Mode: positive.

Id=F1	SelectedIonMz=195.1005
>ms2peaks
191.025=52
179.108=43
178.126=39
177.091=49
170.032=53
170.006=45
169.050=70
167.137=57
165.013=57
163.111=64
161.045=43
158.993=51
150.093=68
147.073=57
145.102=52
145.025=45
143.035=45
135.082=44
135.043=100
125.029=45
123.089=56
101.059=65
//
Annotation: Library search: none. Formula: undetermined. Neutral losses: H2O to 177.091. Low-mass fragments fit 150.093 C9H12NO+. Retention time: 3.3 min.

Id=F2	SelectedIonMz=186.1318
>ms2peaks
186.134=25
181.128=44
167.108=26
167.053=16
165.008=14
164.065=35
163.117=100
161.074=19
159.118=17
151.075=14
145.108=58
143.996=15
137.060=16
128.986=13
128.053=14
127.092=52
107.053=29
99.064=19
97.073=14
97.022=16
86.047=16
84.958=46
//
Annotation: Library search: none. Formula: undetermined. Retention time: 3.4 min.

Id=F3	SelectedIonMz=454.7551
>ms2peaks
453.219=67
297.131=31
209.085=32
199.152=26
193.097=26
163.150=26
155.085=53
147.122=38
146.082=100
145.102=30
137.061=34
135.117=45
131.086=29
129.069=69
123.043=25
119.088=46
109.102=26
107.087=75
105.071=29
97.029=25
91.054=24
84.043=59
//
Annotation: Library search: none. Formula: undetermined. Low-mass fragments fit 163.150 C12H19+, 146.082 C6H12NO3+, 145.102 C11H13+, 137.061 C8H9O2+, 131.086 C10H11+, 109.102 C8H13+, 107.087 C8H11+, 105.071 C8H9+, 97.029 C5H5O2+, 91.054 C7H7+. Retention time: 3.5 min.

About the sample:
Sample origin: Homo sapiens
Instrument: maXis
Treatment: antibiotic use within <1 week
Extract: 90% EtOH
Material: stool
Clinical group: vaginal birth
Data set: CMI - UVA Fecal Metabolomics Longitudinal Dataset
